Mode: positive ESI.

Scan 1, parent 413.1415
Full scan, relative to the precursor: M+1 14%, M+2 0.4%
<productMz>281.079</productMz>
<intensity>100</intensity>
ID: Tentatively N6-Threonylcarbamoyladenosine, CC(O)C(NC(=O)Nc1ncnc2c1ncn2C1OC(CO)C(O)C1O)C(=O)O (C15H20N6O8, [M+H]+). This scan alone may not settle the call. Estimated probability 0.61. RT = 32.7 min Collision energy 35.
Chance of each structure for C15H20N6O8 [M+H]+: N6-Threonylcarbamoyladenosine, CC(O)C(NC(=O)Nc1ncnc2c1ncn2C1OC(CO)C(O)C1O)C(=O)O 0.61; something else 0.39

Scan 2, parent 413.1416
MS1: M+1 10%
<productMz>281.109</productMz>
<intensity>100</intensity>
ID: Tentatively N6-Threonylcarbamoyladenosine, CC(O)C(NC(=O)Nc1ncnc2c1ncn2C1OC(CO)C(O)C1O)C(=O)O (C15H20N6O8, [M+H]+). This scan alone may not settle the call. Estimated probability 0.61. RT = 32.8 min Collision energy 35.
Chance of each structure for C15H20N6O8 [M+H]+: N6-Threonylcarbamoyladenosine, CC(O)C(NC(=O)Nc1ncnc2c1ncn2C1OC(CO)C(O)C1O)C(=O)O 0.61; something else 0.39

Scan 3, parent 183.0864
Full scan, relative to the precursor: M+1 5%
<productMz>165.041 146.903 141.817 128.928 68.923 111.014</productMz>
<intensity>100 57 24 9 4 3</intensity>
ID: Ion formula probably C6H15O6+. Much of the strong signal is not assigned to this ion. RT = 32.9 min Collision energy 35.

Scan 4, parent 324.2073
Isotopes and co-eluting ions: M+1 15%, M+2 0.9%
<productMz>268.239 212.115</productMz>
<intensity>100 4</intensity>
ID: Ion formula probably C20H26N3O+. This scan alone may not settle the call. Much of the strong signal is not assigned to this ion. RT = 33.2 min Collision energy 35.

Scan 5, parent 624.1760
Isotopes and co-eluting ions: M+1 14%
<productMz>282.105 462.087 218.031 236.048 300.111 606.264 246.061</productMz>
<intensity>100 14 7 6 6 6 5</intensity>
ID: Ranked ion formulas (unconfirmed): C35H28F2N3O4S+, score 0.32. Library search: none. RT = 33.3 min Collision energy 35.

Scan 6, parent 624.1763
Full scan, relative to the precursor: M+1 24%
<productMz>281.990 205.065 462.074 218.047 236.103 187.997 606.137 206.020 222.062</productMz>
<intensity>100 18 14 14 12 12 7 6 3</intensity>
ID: Ranked ion formulas (unconfirmed): C37H26N3O7+, score 0.13. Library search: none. RT = 33.4 min Collision energy 35.

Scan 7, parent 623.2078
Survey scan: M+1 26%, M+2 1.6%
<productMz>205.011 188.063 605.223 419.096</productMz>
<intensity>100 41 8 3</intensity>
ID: Ranked ion formulas (unconfirmed): C20H41N4O14P2+, score 0.29. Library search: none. RT = 33.4 min Collision energy 35.

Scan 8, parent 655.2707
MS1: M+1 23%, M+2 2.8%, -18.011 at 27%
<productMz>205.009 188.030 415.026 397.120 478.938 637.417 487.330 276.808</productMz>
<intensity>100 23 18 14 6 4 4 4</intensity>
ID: Ranked ion formulas (unconfirmed): C22H47N4O16S+, score 0.29. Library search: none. RT = 33.4 min Collision energy 35.

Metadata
Listed for the study as a whole: Petroselinum crispum, blank sample
Instrument: LTQ-FT (Thermo Fisher Scientific)
Run details: cultivar: Paramount; tissue: root; organism: Petroselinum crispum
Project: LC-MS analysis of parsley
